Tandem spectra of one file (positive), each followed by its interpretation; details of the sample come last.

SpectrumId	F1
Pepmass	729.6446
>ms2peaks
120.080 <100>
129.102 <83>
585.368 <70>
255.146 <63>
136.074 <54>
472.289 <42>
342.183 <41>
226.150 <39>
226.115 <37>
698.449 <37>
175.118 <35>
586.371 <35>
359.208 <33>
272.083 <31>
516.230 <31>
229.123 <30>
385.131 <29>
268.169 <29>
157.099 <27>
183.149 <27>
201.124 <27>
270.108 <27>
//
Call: No confident match or formula. It comes off at 309 s.

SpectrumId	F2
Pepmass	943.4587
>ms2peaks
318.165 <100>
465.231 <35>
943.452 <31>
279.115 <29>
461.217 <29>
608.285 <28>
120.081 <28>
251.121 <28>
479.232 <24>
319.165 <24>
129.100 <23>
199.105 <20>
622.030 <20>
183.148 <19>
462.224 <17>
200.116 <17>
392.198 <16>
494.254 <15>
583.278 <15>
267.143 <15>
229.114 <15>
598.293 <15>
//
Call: Not annotated. It comes off at 313 s.

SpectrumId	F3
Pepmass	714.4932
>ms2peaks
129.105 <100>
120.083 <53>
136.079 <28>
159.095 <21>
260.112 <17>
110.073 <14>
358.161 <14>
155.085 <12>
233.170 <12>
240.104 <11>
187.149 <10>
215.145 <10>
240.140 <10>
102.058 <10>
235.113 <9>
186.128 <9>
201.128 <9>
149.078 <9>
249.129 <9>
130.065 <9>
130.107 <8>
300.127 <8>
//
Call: By mass alone: 155.085 C12H11+, 130.065 C9H8N+. It comes off at 320 s.

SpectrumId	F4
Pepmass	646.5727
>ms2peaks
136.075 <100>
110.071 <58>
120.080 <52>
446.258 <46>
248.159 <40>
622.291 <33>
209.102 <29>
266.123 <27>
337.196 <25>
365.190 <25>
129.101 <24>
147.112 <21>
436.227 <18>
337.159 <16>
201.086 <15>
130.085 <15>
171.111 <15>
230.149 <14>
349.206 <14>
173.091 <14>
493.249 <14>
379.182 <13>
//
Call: By mass alone: 173.091 C7H13N2O3+, 147.112 C6H15N2O2+. It comes off at 329 s.

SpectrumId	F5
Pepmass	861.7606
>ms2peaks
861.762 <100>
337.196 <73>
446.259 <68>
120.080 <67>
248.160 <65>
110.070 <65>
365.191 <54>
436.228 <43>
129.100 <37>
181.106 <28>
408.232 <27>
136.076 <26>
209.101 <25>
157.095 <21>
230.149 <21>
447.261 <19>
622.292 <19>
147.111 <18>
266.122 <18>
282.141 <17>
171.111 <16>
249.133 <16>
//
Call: By mass alone: 147.111 C6H15N2O2+, 136.076 C8H10NO+, 110.070 C5H8N3+. Commonly read as 136.076 (tyrosine immonium), 110.070 (histidine immonium), though other structures fit. It comes off at 329 s.

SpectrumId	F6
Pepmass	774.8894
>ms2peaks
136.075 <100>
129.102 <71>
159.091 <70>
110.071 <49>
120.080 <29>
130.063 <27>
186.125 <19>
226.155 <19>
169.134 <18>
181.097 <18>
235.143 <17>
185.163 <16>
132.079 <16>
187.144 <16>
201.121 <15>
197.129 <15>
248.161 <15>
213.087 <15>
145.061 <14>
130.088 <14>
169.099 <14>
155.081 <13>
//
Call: By mass alone: 169.134 C9H17N2O+. It comes off at 331 s.

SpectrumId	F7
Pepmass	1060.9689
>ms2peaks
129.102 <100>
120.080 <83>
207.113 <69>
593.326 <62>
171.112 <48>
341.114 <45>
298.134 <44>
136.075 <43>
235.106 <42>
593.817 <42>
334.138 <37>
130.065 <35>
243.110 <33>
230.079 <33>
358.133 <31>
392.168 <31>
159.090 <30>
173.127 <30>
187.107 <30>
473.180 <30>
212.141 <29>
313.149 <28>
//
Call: By mass alone: 130.065 C9H8N+. Commonly read as 130.065 (indole methylene), though other structures fit. It comes off at 335 s.

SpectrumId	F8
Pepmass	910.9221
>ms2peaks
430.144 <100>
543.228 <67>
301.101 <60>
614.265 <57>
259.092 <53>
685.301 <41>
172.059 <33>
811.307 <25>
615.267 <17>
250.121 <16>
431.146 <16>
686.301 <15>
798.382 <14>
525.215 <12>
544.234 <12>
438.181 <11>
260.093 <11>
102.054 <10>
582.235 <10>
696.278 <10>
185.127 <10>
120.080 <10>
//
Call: By mass alone: 102.054 C4H8NO2+. It comes off at 337 s.

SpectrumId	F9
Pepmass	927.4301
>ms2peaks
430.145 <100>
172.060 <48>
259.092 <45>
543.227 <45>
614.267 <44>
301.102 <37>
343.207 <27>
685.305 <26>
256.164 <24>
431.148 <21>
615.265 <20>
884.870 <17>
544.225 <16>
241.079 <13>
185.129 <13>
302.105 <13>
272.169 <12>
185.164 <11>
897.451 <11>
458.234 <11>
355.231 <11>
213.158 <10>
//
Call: No annotation. It comes off at 339 s.

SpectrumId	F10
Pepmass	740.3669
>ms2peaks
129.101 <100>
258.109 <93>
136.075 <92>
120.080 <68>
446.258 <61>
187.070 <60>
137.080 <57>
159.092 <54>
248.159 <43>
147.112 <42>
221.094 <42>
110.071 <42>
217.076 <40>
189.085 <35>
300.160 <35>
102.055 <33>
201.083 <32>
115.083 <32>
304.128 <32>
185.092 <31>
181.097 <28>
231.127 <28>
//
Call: By mass alone: 147.112 C6H15N2O2+, 102.055 C4H8NO2+. It comes off at 341 s.

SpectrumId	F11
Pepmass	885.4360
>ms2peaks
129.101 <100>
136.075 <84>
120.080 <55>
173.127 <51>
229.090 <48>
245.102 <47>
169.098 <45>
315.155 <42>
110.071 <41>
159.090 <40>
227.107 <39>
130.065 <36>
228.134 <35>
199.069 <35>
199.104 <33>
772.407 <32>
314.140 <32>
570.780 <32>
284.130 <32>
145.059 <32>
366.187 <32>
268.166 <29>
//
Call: By mass alone: 130.065 C9H8N+. Commonly read as 130.065 (indole methylene), though other structures fit. It comes off at 341 s.

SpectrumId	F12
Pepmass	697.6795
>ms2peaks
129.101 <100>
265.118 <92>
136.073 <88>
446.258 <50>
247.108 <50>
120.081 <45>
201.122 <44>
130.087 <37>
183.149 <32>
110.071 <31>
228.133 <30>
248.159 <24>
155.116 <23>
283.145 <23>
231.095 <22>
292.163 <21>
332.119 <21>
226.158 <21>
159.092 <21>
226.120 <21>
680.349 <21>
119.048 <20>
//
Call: Tentative formulas, best first: C43H89N2O4+, score 0.34. It comes off at 342 s.

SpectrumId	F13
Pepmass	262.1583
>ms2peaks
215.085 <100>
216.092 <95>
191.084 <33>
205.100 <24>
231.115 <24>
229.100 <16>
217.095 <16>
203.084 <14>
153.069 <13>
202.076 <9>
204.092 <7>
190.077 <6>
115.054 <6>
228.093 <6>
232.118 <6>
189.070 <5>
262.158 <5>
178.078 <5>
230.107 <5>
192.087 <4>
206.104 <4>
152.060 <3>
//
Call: Fragments: 231.115 C18H15+, 205.100 C16H13+, 203.084 C16H11+, 191.084 C15H11+, 153.069 C12H9+, 115.054 C9H7+. Composition C19H20N+; not identified further. Class: Dibenzocycloheptenes. (p = 1.00). It comes off at 345 s.

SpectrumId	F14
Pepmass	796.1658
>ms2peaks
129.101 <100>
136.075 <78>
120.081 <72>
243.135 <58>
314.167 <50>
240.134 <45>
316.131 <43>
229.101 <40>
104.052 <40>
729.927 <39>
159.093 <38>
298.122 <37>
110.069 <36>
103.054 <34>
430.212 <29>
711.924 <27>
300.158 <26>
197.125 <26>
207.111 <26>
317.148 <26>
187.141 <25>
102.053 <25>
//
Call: By mass alone: 103.054 C8H7+. It comes off at 346 s.

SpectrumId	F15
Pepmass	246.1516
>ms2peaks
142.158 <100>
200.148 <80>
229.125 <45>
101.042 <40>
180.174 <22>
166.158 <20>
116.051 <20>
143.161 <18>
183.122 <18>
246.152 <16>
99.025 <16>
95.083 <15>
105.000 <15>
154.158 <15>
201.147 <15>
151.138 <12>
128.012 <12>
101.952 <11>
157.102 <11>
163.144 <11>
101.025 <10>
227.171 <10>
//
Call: Main product ions: 229.125 C12H21O2S+, 142.158 C9H20N+, 101.042 C5H9S+. C12H24NO2S+; most likely C12H23NO2S as [M+H]+. No structure assigned. (p = 0.77). It comes off at 360 s.

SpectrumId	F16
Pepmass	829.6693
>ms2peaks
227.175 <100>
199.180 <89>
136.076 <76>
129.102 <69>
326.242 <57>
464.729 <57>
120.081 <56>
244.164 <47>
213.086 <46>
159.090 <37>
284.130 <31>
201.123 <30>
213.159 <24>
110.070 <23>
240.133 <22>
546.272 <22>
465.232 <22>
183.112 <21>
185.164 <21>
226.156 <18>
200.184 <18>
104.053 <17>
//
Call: By mass alone: 136.076 C8H10NO+, 110.070 C5H8N3+. Commonly read as 136.076 (tyrosine immonium), 110.070 (histidine immonium), though other structures fit. It comes off at 374 s.

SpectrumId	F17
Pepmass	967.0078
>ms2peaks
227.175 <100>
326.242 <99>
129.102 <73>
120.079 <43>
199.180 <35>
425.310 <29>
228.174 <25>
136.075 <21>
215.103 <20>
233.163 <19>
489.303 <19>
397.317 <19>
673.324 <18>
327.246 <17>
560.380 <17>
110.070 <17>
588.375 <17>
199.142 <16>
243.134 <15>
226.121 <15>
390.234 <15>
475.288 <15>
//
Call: No confident match or formula. It comes off at 384 s.

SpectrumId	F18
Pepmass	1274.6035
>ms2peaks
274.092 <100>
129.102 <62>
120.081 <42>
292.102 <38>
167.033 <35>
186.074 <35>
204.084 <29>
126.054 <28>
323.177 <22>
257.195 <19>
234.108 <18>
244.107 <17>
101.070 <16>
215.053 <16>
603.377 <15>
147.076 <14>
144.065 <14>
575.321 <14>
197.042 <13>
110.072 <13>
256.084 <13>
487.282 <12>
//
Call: By mass alone: 144.065 C6H10NO3+, 101.070 C4H9N2O+. It comes off at 386 s.

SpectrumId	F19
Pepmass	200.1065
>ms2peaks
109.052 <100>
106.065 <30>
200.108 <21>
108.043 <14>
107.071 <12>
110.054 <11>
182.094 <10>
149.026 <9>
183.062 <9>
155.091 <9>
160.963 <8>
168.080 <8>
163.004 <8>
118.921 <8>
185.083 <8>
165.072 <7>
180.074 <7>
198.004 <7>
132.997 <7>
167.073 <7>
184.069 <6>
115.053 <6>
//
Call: Main product ions: 108.043 C6H6NO+, 106.065 C7H8N+. C13H14NO+; most likely C13H13NO as [M+H]+. No structure assigned. (p = 0.86). It comes off at 403 s.
Possible structures for C13H13NO [M+H]+ (probability): p-(p-Toluidino)phenol, Cc1ccc(Nc2ccc(O)cc2)cc1 (24%); 3-(4-methylanilino)phenol, Cc1ccc(Nc2cccc(O)c2)cc1 (7%); none of these (69%)

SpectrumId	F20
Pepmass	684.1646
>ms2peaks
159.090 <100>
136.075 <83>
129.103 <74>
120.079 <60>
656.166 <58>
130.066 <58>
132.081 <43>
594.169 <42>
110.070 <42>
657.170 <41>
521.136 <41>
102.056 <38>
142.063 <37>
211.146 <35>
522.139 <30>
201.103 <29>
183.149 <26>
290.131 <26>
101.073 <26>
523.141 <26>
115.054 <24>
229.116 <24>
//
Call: Neutral losses: CO to 656.166. By mass alone: 159.090 C10H11N2+, 132.081 C9H10N+, 110.070 C5H8N3+. Commonly read as 159.090 (tryptophan immonium), 110.070 (histidine immonium), though other structures fit. It comes off at 434 s.

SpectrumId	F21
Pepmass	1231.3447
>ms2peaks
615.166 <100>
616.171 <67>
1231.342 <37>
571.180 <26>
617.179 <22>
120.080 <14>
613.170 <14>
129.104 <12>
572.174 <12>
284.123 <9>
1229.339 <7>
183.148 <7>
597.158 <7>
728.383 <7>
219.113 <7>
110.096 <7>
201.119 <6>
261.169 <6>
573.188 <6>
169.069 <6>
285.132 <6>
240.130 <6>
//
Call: By mass alone: 110.096 C7H12N+. It comes off at 435 s.

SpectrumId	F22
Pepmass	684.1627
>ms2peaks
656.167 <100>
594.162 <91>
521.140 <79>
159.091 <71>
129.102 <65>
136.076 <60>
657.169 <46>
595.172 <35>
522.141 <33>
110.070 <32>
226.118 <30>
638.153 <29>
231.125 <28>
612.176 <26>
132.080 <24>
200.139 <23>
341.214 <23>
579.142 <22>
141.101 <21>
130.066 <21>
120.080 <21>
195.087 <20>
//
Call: Neutral losses: CO to 656.167. By mass alone: 159.091 C10H11N2+, 136.076 C8H10NO+, 110.070 C5H8N3+. Commonly read as 159.091 (tryptophan immonium), 136.076 (tyrosine immonium), 110.070 (histidine immonium), though other structures fit. It comes off at 437 s.

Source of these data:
Organism or sample type: Homo sapiens
Mass spectrometer: maXis
Preparation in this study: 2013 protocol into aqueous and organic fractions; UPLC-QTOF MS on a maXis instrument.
Method: aqueous extract, maXis
Material: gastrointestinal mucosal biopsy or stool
Project: Human dataset
